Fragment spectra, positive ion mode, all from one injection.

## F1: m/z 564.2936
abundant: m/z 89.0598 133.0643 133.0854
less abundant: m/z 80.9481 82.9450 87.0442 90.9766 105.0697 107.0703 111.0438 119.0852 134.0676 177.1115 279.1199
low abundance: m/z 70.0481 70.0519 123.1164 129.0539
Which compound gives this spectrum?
Small ions: 119.0852 C9H11+, 107.0703 C4H11O3+, 105.0697 C8H9+, 89.0598 C4H9O2+, 87.0442 C4H7O2+. Possible markers: 89.0598 (polyethylene glycol unit). tR 126 s.

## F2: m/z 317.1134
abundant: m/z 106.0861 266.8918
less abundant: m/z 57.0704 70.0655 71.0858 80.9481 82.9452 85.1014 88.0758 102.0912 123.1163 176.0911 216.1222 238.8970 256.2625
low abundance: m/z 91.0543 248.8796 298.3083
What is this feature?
Tentative composition C16H17N2O5+. The call may need more than this one scan. tR 128 s.

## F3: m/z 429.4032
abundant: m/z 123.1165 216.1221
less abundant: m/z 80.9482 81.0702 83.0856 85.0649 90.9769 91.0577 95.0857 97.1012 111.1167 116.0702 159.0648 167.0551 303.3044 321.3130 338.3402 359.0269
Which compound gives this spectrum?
Mass differences fit C3H9NO2 to 338.3402. Small ions: 116.0702 C5H10NO2+, 111.1167 C8H15+, 97.1012 C7H13+, 95.0857 C7H11+, 85.0649 C5H9O+, 83.0856 C6H11+, 81.0702 C6H9+. tR 127 s.

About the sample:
Species: Mus musculus
Acquired on: Q Exactive Plus
Sample metadata: material: cells; treatment: imidacloprid; strain: Neuro-2a
Project: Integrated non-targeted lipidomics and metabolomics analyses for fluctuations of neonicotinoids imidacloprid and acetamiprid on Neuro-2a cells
